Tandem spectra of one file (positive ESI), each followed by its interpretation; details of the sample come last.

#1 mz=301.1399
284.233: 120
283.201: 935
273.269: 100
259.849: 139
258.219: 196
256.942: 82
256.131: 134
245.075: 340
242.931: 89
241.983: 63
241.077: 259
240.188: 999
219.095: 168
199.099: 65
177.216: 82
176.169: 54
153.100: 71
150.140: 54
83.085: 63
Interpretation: The ion is C16H22NaO4+. Another ion of the same compound would help confirm this. Elutes at 9.7 min.

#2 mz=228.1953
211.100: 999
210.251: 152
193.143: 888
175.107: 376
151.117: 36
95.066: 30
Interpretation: The ion is C13H26NO2+. Some main peaks are unassigned, so the spectrum may be mixed. Elutes at 9.9 min.

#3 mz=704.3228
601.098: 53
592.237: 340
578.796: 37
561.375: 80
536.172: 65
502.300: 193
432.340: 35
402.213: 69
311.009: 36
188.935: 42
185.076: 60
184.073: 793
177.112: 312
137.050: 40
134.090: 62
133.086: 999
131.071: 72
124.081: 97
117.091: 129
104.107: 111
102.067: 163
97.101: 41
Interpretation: By mass alone: 133.086 C6H13O3+, 117.091 C6H13O2+, 104.107 C5H14NO+. Possible markers: 133.086 (polyethylene glycol unit). No formula scored well. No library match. Elutes at 10.0 min.

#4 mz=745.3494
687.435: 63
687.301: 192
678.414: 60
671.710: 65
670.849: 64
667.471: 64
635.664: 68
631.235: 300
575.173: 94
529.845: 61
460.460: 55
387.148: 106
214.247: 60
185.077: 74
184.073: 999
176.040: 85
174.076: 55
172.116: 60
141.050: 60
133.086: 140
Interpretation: By mass alone: 174.076 C7H12NO4+, 133.086 C6H13O3+. No formula scored well. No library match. Elutes at 10.1 min.

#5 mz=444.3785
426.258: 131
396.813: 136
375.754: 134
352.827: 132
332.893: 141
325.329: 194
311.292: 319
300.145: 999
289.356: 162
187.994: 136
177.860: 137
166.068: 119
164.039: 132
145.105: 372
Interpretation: Likely siloxane background ion. A better scan would help confirm this. Elutes at 10.2 min.

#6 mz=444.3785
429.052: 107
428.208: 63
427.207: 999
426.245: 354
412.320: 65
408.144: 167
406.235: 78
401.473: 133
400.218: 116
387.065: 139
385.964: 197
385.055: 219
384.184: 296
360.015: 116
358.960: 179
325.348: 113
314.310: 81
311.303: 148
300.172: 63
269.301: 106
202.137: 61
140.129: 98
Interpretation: Likely siloxane background ion. A better scan would help confirm this. Elutes at 10.2 min.

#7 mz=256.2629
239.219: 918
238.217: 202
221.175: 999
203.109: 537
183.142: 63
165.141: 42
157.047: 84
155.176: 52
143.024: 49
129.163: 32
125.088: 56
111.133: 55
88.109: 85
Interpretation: Best ion formula, uncertain: C16H34NO+. Some main peaks are unassigned, so the spectrum may be mixed. Elutes at 10.2 min.

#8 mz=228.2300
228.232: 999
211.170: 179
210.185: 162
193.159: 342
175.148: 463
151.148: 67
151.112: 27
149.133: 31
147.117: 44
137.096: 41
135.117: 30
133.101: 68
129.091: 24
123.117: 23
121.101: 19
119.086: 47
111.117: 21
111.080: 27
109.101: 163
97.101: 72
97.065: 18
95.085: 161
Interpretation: By mass alone: 97.101 C7H13+. No formula scored well. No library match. Elutes at 10.2 min.

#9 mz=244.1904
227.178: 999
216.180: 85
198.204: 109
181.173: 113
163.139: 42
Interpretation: Best ion formula, uncertain: C13H26NO3+. A better scan would help confirm this. Some main peaks are unassigned, so the spectrum may be mixed. Elutes at 10.3 min.

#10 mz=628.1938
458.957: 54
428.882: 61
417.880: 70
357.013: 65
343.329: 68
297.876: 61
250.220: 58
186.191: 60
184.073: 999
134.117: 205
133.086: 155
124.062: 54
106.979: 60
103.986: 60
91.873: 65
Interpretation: By mass alone: 134.117 C6H16NO2+, 133.086 C6H13O3+. Possible markers: 133.086 (polyethylene glycol unit). No formula scored well. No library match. Elutes at 10.3 min.

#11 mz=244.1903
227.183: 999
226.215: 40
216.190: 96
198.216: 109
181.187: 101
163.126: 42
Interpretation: Best ion formula, uncertain: C13H26NO3+. A better scan would help confirm this. Some main peaks are unassigned, so the spectrum may be mixed. Elutes at 10.4 min.

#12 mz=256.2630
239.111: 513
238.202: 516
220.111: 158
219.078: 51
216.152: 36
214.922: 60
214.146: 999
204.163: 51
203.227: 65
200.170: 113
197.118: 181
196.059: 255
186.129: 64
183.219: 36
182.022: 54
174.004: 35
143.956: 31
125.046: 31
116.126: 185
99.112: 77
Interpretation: Best ion formula, uncertain: C16H34NO+. A better scan would help confirm this. Elutes at 10.4 min.

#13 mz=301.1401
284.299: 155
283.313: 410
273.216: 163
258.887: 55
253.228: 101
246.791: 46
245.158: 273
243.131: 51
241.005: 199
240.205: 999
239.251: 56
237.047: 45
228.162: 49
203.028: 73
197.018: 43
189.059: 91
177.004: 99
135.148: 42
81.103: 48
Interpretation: The ion is C16H22NaO4+. Another ion of the same compound would help confirm this. Elutes at 10.4 min.

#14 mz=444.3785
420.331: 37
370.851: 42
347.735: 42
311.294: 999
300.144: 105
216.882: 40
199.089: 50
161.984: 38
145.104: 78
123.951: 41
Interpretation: Likely siloxane background ion. A better scan would help confirm this. Elutes at 10.5 min.

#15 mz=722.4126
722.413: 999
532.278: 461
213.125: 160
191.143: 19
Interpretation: Tentatively Antioxidant TH-1790, Cc1cc(C(C)(C)C)c(O)c(C)c1Cn1c(=O)n(Cc2c(C)cc(C(C)(C)C)c(O)c2C)c(=O)n(Cc2c(C)cc(C(C)(C)C)c(O)c2C)c1=O (C42H57N3O6, [M+Na]+). Elutes at 10.8 min.
Chance of each structure for C42H57N3O6 [M+Na]+: Antioxidant TH-1790, Cc1cc(C(C)(C)C)c(O)c(C)c1Cn1c(=O)n(Cc2c(C)cc(C(C)(C)C)c(O)c2C)c(=O)n(Cc2c(C)cc(C(C)(C)C)c(O)c2C)c1=O (57%); CCc1cc(Cn2c(=O)n(Cc3cc(CC)c(O)c(C(C)(C)C)c3)c(=O)n(Cc3cc(CC)c(O)c(C(C)(C)C)c3)c2=O)cc(C(C)(C)C)c1O (4%); CC(C)c1cc(Cn2c(=O)n(Cc3cc(C(C)C)c(O)c(C(C)C)c3)c(=O)n(Cc3cc(C(C)C)c(O)c(C(C)C)c3)c2=O)cc(C(C)C)c1O (4%); something else (35%)
Peak formulas, by exact mass: 722.413 precursor; 532.278 C29H39N3NaO5+ (loss of C13H18O); 213.125 C13H18NaO+; 191.143 C13H19O+

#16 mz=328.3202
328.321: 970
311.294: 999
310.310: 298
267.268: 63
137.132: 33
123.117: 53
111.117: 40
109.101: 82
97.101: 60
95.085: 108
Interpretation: [M+H]+ of C20H41NO2; probably NAE 18:0, CCCCCCCCCCCCCCCCCC(=O)NCCO or a near isomer. Elutes at 10.8 min.
Chance of each structure for C20H41NO2 [M+H]+: NAE 18:0, CCCCCCCCCCCCCCCCCC(=O)NCCO (70%); something else (30%)
Peak formulas, by exact mass: 328.321 precursor; 311.294 C20H39O2+ (loss of NH3); 310.310 C20H40NO+ (loss of H2O); 267.268 C18H35O+ (loss of C2H7NO); 123.117 C9H15+; 111.117 C8H15+; 109.101 C8H13+; 97.101 C7H13+; 95.085 C7H11+

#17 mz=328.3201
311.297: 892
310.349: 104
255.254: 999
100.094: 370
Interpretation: The ion is C20H42NO2+. A better scan would help confirm this. Elutes at 11.0 min.

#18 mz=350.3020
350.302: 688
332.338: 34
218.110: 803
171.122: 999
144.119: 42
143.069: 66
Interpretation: The ion is C20H41NNaO2+. Another ion of the same compound would help confirm this. Elutes at 11.0 min.

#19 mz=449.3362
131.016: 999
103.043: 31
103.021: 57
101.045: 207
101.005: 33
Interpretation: Best ion formula, uncertain: C26H45N2O4+. A better scan would help confirm this. Some main peaks are unassigned, so the spectrum may be mixed. Elutes at 11.2 min.

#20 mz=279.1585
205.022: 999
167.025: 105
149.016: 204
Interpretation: Best ion formula, uncertain: C16H23O4+. Some main peaks are unassigned, so the spectrum may be mixed. Elutes at 11.4 min.

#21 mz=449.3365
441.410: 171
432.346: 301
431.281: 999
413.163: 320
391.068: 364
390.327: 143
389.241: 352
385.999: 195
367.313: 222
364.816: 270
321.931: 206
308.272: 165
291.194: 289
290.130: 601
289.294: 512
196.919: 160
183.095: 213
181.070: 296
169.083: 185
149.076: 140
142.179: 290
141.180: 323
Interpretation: Best ion formula, uncertain: C26H45N2O4+. A better scan would help confirm this. Some main peaks are unassigned, so the spectrum may be mixed. Elutes at 11.4 min.

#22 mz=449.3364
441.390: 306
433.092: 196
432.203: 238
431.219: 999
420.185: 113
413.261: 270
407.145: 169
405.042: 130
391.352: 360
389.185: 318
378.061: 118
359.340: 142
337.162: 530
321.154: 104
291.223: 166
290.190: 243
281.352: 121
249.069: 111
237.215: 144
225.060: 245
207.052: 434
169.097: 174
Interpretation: Best ion formula, uncertain: C26H45N2O4+. A better scan would help confirm this. Some main peaks are unassigned, so the spectrum may be mixed. Elutes at 11.5 min.

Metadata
Mass spectrometer: LTQ Velos ETD
Method: LC-MS/MS lipidomics, positive mode
Run type: pooled QC
Data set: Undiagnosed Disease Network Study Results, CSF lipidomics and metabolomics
